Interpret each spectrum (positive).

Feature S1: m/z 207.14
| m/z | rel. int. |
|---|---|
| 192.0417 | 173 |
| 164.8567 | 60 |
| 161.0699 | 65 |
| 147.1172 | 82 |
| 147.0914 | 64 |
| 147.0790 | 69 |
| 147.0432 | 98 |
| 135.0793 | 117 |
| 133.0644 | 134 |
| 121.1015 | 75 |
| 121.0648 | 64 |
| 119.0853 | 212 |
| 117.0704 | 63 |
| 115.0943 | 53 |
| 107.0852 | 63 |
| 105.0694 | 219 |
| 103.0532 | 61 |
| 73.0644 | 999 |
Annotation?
No confident formula. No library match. Observed at 346 s.

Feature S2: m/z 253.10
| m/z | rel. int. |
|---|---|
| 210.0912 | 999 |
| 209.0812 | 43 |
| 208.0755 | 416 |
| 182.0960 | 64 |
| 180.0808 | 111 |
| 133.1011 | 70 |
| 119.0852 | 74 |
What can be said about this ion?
No confident formula. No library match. Observed at 380 s.

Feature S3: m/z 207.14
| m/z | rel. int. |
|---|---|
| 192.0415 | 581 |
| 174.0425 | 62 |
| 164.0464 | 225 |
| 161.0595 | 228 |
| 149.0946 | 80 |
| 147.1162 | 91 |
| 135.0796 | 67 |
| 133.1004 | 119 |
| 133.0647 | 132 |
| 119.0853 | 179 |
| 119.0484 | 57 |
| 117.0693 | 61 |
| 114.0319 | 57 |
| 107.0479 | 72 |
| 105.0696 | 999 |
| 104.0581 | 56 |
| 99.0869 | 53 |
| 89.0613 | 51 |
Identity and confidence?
No confident formula. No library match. Observed at 390 s.

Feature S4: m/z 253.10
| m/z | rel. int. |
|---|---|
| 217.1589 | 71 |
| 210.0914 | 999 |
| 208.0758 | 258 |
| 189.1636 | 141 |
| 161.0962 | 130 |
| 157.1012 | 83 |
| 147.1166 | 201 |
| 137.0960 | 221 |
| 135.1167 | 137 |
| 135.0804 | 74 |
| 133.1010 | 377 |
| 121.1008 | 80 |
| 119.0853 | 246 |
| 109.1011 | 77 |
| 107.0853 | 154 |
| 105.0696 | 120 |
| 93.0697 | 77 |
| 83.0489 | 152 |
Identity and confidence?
No confident formula. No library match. Observed at 403 s.

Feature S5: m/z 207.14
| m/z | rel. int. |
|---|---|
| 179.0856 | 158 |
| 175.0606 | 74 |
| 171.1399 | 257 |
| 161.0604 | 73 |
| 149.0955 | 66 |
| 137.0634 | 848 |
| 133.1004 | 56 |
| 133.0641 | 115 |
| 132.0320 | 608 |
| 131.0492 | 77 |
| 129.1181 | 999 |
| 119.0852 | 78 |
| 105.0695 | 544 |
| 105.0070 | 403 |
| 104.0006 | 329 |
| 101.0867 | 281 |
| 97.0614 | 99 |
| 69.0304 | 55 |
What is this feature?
No confident formula. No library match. Observed at 406 s.

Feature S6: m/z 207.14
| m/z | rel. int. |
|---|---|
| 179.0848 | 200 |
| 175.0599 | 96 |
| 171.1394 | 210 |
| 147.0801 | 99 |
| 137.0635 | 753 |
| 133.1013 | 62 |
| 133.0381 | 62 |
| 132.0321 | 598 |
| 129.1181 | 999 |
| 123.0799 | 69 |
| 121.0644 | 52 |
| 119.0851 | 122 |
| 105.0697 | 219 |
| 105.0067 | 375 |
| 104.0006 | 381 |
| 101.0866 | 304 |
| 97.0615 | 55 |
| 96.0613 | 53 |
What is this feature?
No confident formula. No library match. Observed at 421 s.

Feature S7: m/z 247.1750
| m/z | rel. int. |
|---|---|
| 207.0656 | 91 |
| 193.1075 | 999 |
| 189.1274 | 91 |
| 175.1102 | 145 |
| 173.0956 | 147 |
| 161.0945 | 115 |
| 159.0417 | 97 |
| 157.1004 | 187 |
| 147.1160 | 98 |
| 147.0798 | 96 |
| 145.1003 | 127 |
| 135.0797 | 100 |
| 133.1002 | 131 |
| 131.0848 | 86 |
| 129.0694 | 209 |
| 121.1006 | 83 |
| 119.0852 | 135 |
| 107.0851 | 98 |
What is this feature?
No confident formula. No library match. Observed at 489 s.

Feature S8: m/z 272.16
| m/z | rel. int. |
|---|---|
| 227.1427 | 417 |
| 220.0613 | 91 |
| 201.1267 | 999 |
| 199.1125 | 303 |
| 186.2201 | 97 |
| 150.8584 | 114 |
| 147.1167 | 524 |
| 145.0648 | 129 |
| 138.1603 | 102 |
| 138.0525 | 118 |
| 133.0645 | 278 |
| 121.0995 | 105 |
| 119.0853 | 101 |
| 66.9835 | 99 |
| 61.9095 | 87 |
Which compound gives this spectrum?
No confident formula. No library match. Observed at 501 s.

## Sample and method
Acquired on: LTQ Orbitrap XL
Study design: Non-target screening of polar organic contaminants in Swiss wastewater effluent using high resolution MS/MS.
Preparation in this study: LC-HRMS/MS on LTQ Orbitrap XL, positive electrospray ionization mode.
Method: positive mode, LTQ Orbitrap XL
Material: wastewater effluent
Data set: Characterising Swiss Wastewater with HR-MS/MS 2014
Keywords: Wastewater effluent
